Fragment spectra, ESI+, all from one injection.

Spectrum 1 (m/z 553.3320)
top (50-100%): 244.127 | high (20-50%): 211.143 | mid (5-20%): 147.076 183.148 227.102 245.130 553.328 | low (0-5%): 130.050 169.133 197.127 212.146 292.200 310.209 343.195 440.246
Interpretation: [M+H]+ of C26H44N6O7; a weak lead is CC(C)CC(N)C(=O)N1CCCC1C(=O)NC(C(=O)N1CCCC1C(=O)NC(CCC(N)=O)C(=O)O)C(C)C or something close to it. Elutes at 243 s.
Candidates for C26H44N6O7 [M+H]+, with the chance of each: 0.54 CC(C)CC(N)C(=O)N1CCCC1C(=O)NC(C(=O)N1CCCC1C(=O)NC(CCC(N)=O)C(=O)O)C(C)C; 0.07 CCC(C)C(N)C(=O)N1CCCC1C(=O)NC(C(=O)N1CCCC1C(=O)NC(CCC(N)=O)C(=O)O)C(C)C (in silico); 0.39 not listed
Fragment ions: 244.127: C8H16N6O3+•; 227.102: C10H15N2O4+; 211.143: C9H17N5O+•; 147.076: C5H11N2O3+

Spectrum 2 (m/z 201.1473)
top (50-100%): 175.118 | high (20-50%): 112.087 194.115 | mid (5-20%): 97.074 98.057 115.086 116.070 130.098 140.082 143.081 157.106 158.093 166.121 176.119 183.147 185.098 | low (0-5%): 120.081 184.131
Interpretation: Small ions: 143.081 C6H11N2O2+, 130.098 C5H12N3O+, 112.087 C5H10N3+. Elutes at 239 s.

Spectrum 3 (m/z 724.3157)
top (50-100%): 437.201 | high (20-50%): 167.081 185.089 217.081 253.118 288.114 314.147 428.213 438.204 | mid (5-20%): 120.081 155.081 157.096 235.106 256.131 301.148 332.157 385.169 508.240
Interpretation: Likely formula C31H45N7O13 ([M+H]+, ion C31H46N7O13+). Likely class: Polypeptides. Elutes at 245 s.
Candidates for C31H45N7O13 [M+H]+, with the chance of each: 0.16 CC(NC(=O)C(CCC(=O)O)NC(=O)C(N)CO)C(=O)N1CCCC1C(=O)NC(CO)C(=O)NC(Cc1ccccc1)C(=O)NC(CO)C(=O)O (in silico); 0.04 CC(NC(=O)C(CO)NC(=O)C(N)CCC(=O)O)C(=O)N1CCCC1C(=O)NC(CO)C(=O)NC(Cc1ccccc1)C(=O)NC(CO)C(=O)O (in silico); 0.80 not listed
Fragment ions: 256.131: C12H14N7+; 253.118: C12H17N2O4+; 217.081: C6H11N5O4+•; 167.081: C8H11N2O2+; 155.081: C7H11N2O2+; 120.081: C8H10N+

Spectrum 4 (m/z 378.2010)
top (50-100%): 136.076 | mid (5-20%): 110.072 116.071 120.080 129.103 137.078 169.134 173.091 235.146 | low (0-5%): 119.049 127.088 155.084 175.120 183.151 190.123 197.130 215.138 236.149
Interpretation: [M+H]+ of C19H27N3O5; probably Tyr-Val-Pro, CC(C)C(NC(=O)C(N)Cc1ccc(O)cc1)C(=O)N1CCCC1C(=O)O or a near isomer. Elutes at 229 s.
Candidates for C19H27N3O5 [M+H]+, with the chance of each: 0.74 Tyr-Val-Pro, CC(C)C(NC(=O)C(N)Cc1ccc(O)cc1)C(=O)N1CCCC1C(=O)O; 0.26 not listed
Fragment ions: 173.091: C7H13N2O3+; 169.134: C9H17N2O+; 136.076: C8H10NO+; 129.103: C6H13N2O+; 120.080: C8H10N+; 119.049: C8H7O+; 116.071: C5H10NO2+; 110.072: C5H8N3+

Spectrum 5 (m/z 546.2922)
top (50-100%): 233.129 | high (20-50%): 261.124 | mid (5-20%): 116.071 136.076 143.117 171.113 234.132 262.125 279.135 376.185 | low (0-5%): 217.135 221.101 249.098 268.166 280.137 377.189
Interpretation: [M+H]+ of C27H39N5O7; a weak lead is CC(N)C(=O)NC(C(=O)N1CCCC1C(=O)NC(Cc1ccc(O)cc1)C(=O)N1CCCC1C(=O)O)C(C)C or something close to it. Likely class: Polypeptides. Elutes at 251 s.
Candidates for C27H39N5O7 [M+H]+, with the chance of each: 0.64 CC(N)C(=O)NC(C(=O)N1CCCC1C(=O)NC(Cc1ccc(O)cc1)C(=O)N1CCCC1C(=O)O)C(C)C; 0.36 not listed
Fragment ions: 376.185: C19H26N3O5+; 279.135: C14H19N2O4+; 268.166: C13H22N3O3+; 261.124: C14H17N2O3+; 233.129: C13H17N2O2+; 171.113: C8H15N2O2+; 143.117: C7H15N2O+; 136.076: C8H10NO+; 116.071: C5H10NO2+

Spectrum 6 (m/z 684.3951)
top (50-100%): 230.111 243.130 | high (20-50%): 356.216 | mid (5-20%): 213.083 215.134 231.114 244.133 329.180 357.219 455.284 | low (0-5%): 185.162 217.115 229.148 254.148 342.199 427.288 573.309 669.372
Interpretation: Likely formula C31H53N7O10 ([M+H]+, ion C31H54N7O10+). Elutes at 264 s.

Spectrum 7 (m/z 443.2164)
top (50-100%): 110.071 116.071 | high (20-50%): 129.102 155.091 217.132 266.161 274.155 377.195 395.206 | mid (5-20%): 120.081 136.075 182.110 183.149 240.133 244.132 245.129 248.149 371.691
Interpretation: Small ions: 120.081 C8H10N+, 116.071 C5H10NO2+, 110.071 C5H8N3+. Commonly read as 120.081 (phenylalanine immonium), 110.071 (histidine immonium), though other structures fit. Elutes at 244 s.

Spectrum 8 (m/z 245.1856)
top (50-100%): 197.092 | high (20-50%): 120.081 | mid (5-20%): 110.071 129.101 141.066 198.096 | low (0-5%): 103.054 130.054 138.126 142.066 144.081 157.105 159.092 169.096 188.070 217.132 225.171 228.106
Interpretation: No confident match or formula. Elutes at 242 s.

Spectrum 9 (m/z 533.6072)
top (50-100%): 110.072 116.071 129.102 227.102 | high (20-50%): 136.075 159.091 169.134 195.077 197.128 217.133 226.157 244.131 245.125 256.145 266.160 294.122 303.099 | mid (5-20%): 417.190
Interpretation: Small ions: 169.134 C9H17N2O+, 159.091 C10H11N2+, 129.102 C6H13N2O+, 116.071 C5H10NO2+. Commonly read as 159.091 (tryptophan immonium), though other structures fit. Elutes at 251 s.

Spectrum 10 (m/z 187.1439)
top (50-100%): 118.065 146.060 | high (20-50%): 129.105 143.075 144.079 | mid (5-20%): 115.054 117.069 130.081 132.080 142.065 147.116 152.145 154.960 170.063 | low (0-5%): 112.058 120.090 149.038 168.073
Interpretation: Unknown. Elutes at 238 s.

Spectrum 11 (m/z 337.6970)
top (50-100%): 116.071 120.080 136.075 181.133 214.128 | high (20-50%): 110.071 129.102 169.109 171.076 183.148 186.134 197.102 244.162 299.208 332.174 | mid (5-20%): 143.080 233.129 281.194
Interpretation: Small ions: 120.080 C8H10N+, 116.071 C5H10NO2+, 110.071 C5H8N3+. Commonly read as 120.080 (phenylalanine immonium), 110.071 (histidine immonium), though other structures fit. Elutes at 233 s.

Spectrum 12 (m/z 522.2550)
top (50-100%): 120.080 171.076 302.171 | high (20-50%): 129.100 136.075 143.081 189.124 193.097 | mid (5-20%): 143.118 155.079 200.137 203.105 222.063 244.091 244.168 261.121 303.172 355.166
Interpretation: Likely formula C24H35N5O8 ([M+H]+, ion C24H36N5O8+). Elutes at 253 s.
Fragment ions: 355.166: C20H23N2O4+; 302.171: C13H24N3O5+; 222.063: C8H8N5O3+; 203.105: C11H13N3O+•; 193.097: C10H13N2O2+; 189.124: C8H17N2O3+; 171.076: C7H11N2O3+; 143.118: C7H15N2O+; 143.081: C6H11N2O2+; 136.075: C8H10NO+

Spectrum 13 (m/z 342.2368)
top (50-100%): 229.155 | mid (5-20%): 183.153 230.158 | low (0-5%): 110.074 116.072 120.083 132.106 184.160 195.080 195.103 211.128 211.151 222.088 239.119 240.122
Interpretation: [M+H]+ of C17H31N3O4; a weak lead is diprotin A, CCC(C)C(N)C(=O)N1CCCC1C(=O)NC(C(=O)O)C(C)CC or something close to it. A better scan would help confirm this. Elutes at 259 s.
Fragment ions: 229.155: C11H21N2O3+

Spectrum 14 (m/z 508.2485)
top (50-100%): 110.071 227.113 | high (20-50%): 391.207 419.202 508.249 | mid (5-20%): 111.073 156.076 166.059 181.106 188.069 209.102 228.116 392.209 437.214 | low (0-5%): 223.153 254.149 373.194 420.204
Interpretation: Likely formula C22H33N7O7 ([M+H]+, ion C22H34N7O7+). Elutes at 230 s.
Fragment ions: 508.249: precursor; 437.214: C19H29N6O6+ (loss of C3H5NO); 419.202: C19H27N6O5+ (loss of C3H7NO2); 391.207: C18H27N6O4+; 254.149: C12H20N3O3+; 110.071: C5H8N3+

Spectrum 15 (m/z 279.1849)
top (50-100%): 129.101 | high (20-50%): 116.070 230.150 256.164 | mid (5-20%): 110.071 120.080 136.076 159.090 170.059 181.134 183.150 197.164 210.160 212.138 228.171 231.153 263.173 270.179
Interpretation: Small ions: 120.080 C8H10N+, 116.070 C5H10NO2+. Elutes at 230 s.

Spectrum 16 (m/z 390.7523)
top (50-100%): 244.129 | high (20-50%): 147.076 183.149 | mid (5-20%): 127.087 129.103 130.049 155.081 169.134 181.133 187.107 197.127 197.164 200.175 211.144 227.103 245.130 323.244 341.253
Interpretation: Small ions: 155.081 C7H11N2O2+, 147.076 C5H11N2O3+, 130.049 C5H8NO3+, 129.103 C6H13N2O+, 127.087 C6H11N2O+. Elutes at 239 s.

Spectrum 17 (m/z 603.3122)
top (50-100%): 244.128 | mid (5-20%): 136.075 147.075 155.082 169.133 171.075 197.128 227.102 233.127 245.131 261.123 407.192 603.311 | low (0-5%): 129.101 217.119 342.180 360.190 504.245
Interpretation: [M+H]+ of C29H42N6O8; probably CC(C)C(N)C(=O)N1CCCC1C(=O)NC(Cc1ccc(O)cc1)C(=O)N1CCCC1C(=O)NC(CCC(N)=O)C(=O)O or a near isomer. Elutes at 235 s.
Candidates for C29H42N6O8 [M+H]+, with the chance of each: 0.78 CC(C)C(N)C(=O)N1CCCC1C(=O)NC(Cc1ccc(O)cc1)C(=O)N1CCCC1C(=O)NC(CCC(N)=O)C(=O)O; 0.22 not listed
Fragment ions: 603.311: precursor; 407.192: C19H27N4O6+; 261.123: C14H17N2O3+; 244.128: C10H18N3O4+; 197.128: C10H17N2O2+; 155.082: C7H11N2O2+

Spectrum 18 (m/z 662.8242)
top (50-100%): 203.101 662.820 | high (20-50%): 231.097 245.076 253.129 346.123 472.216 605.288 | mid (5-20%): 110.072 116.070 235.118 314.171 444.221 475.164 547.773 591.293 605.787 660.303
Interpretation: Small ions: 116.070 C5H10NO2+. Elutes at 236 s.

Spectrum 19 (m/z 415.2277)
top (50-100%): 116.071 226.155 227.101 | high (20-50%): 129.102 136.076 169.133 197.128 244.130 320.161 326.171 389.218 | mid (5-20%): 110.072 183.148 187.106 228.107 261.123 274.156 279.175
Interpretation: Small ions: 136.076 C8H10NO+, 129.102 C6H13N2O+, 116.071 C5H10NO2+. Commonly read as 136.076 (tyrosine immonium), though other structures fit. Elutes at 236 s.

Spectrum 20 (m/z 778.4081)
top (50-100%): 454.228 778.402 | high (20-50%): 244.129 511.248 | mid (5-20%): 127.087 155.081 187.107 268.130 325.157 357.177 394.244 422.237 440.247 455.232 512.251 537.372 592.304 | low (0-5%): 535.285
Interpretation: Small ions: 155.081 C7H11N2O2+, 127.087 C6H11N2O+. Elutes at 239 s.

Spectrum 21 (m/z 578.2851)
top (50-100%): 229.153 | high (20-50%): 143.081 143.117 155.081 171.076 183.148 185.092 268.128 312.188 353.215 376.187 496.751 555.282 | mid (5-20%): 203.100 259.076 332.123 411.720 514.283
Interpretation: Small ions: 171.076 C7H11N2O3+, 143.081 C6H11N2O2+. Elutes at 233 s.

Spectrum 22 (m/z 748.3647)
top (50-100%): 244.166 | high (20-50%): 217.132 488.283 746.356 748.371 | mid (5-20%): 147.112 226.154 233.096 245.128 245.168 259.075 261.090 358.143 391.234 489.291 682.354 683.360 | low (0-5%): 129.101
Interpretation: [M+H]+ of C35H53N7O9S; probably CSCCC(NC(=O)C(N)CCC(=O)O)C(=O)N1CCCC1C(=O)NC(Cc1ccccc1)C(=O)N1CCCC1C(=O)NC(CCCCN)C(=O)O or a near isomer. Likely class: Polypeptides. Elutes at 248 s.
Candidates for C35H53N7O9S [M+H]+, with the chance of each: 0.77 CSCCC(NC(=O)C(N)CCC(=O)O)C(=O)N1CCCC1C(=O)NC(Cc1ccccc1)C(=O)N1CCCC1C(=O)NC(CCCCN)C(=O)O; 0.23 not listed
Fragment ions: 748.371: precursor; 682.354: C34H48N7O8+ (loss of CH6OS); 245.128: C14H17N2O2+; 244.166: C11H22N3O3+; 226.154: C11H20N3O2+; 147.112: C6H15N2O2+

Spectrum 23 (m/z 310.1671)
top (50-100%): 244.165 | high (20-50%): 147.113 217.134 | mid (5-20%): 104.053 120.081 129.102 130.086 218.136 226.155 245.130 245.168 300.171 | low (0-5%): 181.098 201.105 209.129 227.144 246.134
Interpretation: Small ions: 130.086 C6H12NO2+, 129.102 C6H13N2O+, 120.081 C8H10N+. Elutes at 242 s.

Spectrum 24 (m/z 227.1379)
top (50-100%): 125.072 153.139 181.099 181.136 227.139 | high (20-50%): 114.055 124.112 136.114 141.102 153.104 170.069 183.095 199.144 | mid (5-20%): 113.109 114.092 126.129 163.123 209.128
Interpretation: Tentative composition C11H19N2O3+. A better scan would help confirm this. Elutes at 266 s.

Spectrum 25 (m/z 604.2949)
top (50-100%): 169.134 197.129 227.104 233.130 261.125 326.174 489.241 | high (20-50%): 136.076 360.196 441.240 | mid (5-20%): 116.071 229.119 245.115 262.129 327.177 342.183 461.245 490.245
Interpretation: [M+H]+ of C29H41N5O9; probably beta-casochemotide-1, CC(C)C(NC(=O)C1CCCN1C(=O)C(N)Cc1ccc(O)cc1)C(=O)NC(CCC(=O)O)C(=O)N1CCCC1C(=O)O or a near isomer. Likely class: Polypeptides. Elutes at 243 s.
Candidates for C29H41N5O9 [M+H]+, with the chance of each: 0.74 beta-casochemotide-1, CC(C)C(NC(=O)C1CCCN1C(=O)C(N)Cc1ccc(O)cc1)C(=O)NC(CCC(=O)O)C(=O)N1CCCC1C(=O)O; 0.26 not listed
Fragment ions: 489.241: C20H35N5O9+•; 461.245: C28H33N2O4+; 441.240: C25H33N2O5+; 342.183: C21H26O4+•; 261.125: C17H15N3+•; 245.115: C13H15N3O2+•; 229.119: C10H17N2O4+; 227.104: C10H15N2O4+; 197.129: C10H17N2O2+; 169.134: C9H17N2O+; 136.076: C8H10NO+; 116.071: C5H10NO2+

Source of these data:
Sample origin: Staphylococcus aureus
MS platform: maXis
Study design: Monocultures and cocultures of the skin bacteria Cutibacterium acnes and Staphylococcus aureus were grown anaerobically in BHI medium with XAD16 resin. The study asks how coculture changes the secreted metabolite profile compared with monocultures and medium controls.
Setting: anaerobic
Medium: BHI with XAD16
Extract: methanol-water (4:1)
Strain: JE2
Method: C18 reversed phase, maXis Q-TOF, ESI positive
Material: culture XAD16 extract
Treatment: monoculture
Study: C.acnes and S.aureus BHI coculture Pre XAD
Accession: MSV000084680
